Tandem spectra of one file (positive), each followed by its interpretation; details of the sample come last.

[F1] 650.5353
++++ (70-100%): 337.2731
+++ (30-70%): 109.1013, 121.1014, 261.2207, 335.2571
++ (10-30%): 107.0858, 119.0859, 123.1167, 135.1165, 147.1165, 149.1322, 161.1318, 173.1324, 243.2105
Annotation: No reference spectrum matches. No formula scored well. By mass alone: 173.1324 C13H17+, 161.1318 C12H17+, 149.1322 C11H17+, 147.1165 C11H15+, 135.1165 C10H15+, 123.1167 C9H15+, 119.0859 C9H11+, 109.1013 C8H13+, 107.0858 C8H11+. Retention time: 489 s.

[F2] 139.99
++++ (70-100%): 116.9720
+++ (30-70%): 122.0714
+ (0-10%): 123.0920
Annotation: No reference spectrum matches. No formula scored well. Retention time: 508 s.

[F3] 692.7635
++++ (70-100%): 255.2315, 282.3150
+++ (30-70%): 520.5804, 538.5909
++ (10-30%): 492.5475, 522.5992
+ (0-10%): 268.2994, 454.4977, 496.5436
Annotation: Likely inorganic or metal-containing ion. Retention time: 524 s.

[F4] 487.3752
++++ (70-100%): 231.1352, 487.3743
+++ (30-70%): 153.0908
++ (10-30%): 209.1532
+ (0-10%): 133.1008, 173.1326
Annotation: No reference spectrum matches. No formula scored well. By mass alone: 173.1326 C13H17+. Retention time: 490 s.

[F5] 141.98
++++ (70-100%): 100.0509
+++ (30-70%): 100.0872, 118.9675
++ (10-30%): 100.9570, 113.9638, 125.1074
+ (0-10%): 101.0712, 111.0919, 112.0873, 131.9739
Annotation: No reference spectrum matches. No formula scored well. Retention time: 517 s.

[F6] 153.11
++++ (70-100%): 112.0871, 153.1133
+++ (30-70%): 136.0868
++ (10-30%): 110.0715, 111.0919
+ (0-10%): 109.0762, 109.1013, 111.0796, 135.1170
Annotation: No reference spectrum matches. No formula scored well. Retention time: 522 s.

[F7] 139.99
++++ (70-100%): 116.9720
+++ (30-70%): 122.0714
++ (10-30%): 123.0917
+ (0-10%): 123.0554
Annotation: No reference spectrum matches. No formula scored well. Retention time: 517 s.

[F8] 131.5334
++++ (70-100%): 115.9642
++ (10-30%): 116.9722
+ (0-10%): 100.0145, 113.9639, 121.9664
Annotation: Likely inorganic or metal-containing ion. Retention time: 479 s.

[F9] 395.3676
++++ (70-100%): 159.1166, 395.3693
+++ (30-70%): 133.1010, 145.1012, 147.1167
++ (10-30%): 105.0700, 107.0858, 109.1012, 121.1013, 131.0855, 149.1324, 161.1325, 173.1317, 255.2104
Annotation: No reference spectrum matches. No formula scored well. By mass alone: 173.1317 C13H17+, 161.1325 C12H17+, 159.1166 C12H15+, 149.1324 C11H17+, 147.1167 C11H15+, 145.1012 C11H13+, 133.1010 C10H13+, 131.0855 C10H11+, 109.1012 C8H13+, 107.0858 C8H11+, 105.0700 C8H9+. Retention time: 484 s.

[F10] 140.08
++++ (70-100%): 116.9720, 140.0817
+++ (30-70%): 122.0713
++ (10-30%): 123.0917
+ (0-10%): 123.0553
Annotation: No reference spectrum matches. No formula scored well. By mass alone: 122.0713 C6H8N3+. Retention time: 519 s.

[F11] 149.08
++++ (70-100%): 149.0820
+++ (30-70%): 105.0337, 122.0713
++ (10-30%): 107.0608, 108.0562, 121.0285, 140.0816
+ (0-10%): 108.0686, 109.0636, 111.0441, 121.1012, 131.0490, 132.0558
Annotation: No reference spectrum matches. No formula scored well. Retention time: 520 s.

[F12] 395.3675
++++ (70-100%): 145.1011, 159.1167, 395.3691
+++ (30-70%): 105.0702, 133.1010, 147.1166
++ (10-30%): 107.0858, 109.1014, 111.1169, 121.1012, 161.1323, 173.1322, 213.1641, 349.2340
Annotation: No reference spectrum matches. No formula scored well. By mass alone: 173.1322 C13H17+, 161.1323 C12H17+, 159.1167 C12H15+, 147.1166 C11H15+, 145.1011 C11H13+, 133.1010 C10H13+, 111.1169 C8H15+, 109.1014 C8H13+, 107.0858 C8H11+, 105.0702 C8H9+. Retention time: 504 s.

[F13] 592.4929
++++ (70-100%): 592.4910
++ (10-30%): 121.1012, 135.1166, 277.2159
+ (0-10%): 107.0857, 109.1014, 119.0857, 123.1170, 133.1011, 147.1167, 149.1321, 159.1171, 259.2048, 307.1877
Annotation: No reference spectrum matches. No formula scored well. By mass alone: 159.1171 C12H15+, 149.1321 C11H17+, 147.1167 C11H15+, 135.1166 C10H15+, 133.1011 C10H13+, 123.1170 C9H15+, 119.0857 C9H11+, 109.1014 C8H13+, 107.0857 C8H11+. Retention time: 487 s.

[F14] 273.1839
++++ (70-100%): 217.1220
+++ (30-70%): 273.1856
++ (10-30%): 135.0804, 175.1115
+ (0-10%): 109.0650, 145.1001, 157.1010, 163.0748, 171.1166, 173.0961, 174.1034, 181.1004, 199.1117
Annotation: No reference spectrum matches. No formula scored well. By mass alone: 171.1166 C13H15+, 157.1010 C12H13+, 135.0804 C9H11O+, 109.0650 C7H9O+. Retention time: 504 s.

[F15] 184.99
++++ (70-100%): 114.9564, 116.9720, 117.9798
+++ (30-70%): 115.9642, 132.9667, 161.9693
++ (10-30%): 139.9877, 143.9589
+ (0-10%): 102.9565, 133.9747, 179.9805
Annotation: Likely inorganic or metal-containing ion. Retention time: 517 s.

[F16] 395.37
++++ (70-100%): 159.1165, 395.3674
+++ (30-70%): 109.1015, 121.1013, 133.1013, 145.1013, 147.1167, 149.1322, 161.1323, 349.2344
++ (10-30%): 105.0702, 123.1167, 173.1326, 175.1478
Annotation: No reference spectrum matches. No formula scored well. By mass alone: 173.1326 C13H17+, 161.1323 C12H17+, 159.1165 C12H15+, 149.1322 C11H17+, 147.1167 C11H15+, 145.1013 C11H13+, 133.1013 C10H13+, 123.1167 C9H15+, 109.1015 C8H13+, 105.0702 C8H9+. Retention time: 513 s.

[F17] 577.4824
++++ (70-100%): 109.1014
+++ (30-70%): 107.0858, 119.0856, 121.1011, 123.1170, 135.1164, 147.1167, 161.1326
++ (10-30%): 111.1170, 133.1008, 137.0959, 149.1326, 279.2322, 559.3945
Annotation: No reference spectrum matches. No formula scored well. By mass alone: 161.1326 C12H17+, 149.1326 C11H17+, 147.1167 C11H15+, 137.0959 C9H13O+, 135.1164 C10H15+, 133.1008 C10H13+, 123.1170 C9H15+, 119.0856 C9H11+, 111.1170 C8H15+, 109.1014 C8H13+, 107.0858 C8H11+. Retention time: 482 s.

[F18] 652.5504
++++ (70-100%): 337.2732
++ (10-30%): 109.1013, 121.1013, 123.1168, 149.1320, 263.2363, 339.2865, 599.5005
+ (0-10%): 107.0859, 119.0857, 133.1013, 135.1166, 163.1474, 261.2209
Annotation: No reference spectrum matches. No formula scored well. By mass alone: 163.1474 C12H19+, 149.1320 C11H17+, 135.1166 C10H15+, 133.1013 C10H13+, 123.1168 C9H15+, 109.1013 C8H13+, 107.0859 C8H11+. Retention time: 501 s.

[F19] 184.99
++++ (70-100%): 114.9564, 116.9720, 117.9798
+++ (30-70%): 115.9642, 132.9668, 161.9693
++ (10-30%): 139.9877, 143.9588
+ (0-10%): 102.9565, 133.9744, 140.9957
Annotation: Likely inorganic or metal-containing ion. Retention time: 504 s.

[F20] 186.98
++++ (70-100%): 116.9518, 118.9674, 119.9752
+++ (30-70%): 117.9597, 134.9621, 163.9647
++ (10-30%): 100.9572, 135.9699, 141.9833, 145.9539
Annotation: Likely inorganic or metal-containing ion. Retention time: 508 s.

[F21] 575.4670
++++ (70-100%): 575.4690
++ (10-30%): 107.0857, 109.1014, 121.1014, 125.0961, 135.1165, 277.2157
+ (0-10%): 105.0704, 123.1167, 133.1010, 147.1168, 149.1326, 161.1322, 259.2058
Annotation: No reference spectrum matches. No formula scored well. By mass alone: 161.1322 C12H17+, 149.1326 C11H17+, 147.1168 C11H15+, 135.1165 C10H15+, 133.1010 C10H13+, 125.0961 C8H13O+, 123.1167 C9H15+, 109.1014 C8H13+, 107.0857 C8H11+, 105.0704 C8H9+. Retention time: 486 s.

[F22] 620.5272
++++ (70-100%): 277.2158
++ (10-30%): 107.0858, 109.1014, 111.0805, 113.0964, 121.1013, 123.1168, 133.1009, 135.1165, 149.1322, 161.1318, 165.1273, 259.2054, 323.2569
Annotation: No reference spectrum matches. No formula scored well. By mass alone: 165.1273 C11H17O+, 161.1318 C12H17+, 149.1322 C11H17+, 135.1165 C10H15+, 133.1009 C10H13+, 123.1168 C9H15+, 113.0964 C7H13O+, 111.0805 C7H11O+, 109.1014 C8H13+, 107.0858 C8H11+. Retention time: 519 s.

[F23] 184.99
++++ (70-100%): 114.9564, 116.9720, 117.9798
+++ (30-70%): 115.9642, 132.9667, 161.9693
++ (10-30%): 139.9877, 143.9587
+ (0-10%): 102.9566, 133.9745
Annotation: Likely inorganic or metal-containing ion. Retention time: 499 s.

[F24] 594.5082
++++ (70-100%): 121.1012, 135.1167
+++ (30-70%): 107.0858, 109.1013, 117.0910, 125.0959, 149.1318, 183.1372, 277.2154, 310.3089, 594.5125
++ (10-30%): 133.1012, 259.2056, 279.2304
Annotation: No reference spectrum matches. No formula scored well. By mass alone: 149.1318 C11H17+, 135.1167 C10H15+, 133.1012 C10H13+, 125.0959 C8H13O+, 117.0910 C6H13O2+, 109.1013 C8H13+, 107.0858 C8H11+. Retention time: 501 s.

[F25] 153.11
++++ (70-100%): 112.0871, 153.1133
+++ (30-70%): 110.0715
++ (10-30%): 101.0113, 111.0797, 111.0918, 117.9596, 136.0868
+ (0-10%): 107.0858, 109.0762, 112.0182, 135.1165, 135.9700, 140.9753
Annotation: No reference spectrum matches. No formula scored well. Retention time: 508 s.

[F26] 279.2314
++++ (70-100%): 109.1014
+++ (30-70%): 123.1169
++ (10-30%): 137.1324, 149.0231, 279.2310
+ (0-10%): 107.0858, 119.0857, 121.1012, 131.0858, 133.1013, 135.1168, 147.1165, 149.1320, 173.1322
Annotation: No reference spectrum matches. No formula scored well. By mass alone: 149.1320 C11H17+, 147.1165 C11H15+, 137.1324 C10H17+, 135.1168 C10H15+, 133.1013 C10H13+, 123.1169 C9H15+, 119.0857 C9H11+, 109.1014 C8H13+, 107.0858 C8H11+. Retention time: 511 s.

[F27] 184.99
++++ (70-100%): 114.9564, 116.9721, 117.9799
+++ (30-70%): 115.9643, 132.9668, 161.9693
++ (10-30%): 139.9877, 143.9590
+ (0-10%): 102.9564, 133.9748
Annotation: Likely inorganic or metal-containing ion. Retention time: 511 s.

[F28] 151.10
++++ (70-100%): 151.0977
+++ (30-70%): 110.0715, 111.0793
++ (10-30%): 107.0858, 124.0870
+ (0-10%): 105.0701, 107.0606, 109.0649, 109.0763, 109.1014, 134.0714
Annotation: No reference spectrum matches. No formula scored well. By mass alone: 109.1014 C8H13+, 109.0763 C6H9N2+, 109.0649 C7H9O+, 107.0858 C8H11+. Retention time: 518 s.

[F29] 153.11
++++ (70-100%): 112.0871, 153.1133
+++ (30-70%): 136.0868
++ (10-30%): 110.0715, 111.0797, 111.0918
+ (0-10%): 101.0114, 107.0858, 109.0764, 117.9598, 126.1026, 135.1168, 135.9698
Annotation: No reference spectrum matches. No formula scored well. Retention time: 516 s.

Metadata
The study covers: Homo sapiens, Felis catus
MS platform: qExactive
Study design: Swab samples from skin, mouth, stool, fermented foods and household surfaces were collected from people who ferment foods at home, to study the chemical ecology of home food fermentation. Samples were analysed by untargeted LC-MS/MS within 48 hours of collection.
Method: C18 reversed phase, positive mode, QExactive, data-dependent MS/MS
Extract: 70% methanol swab extract
Dataset: Fermentation Festival Samples GNPS
Tags: Fermentation
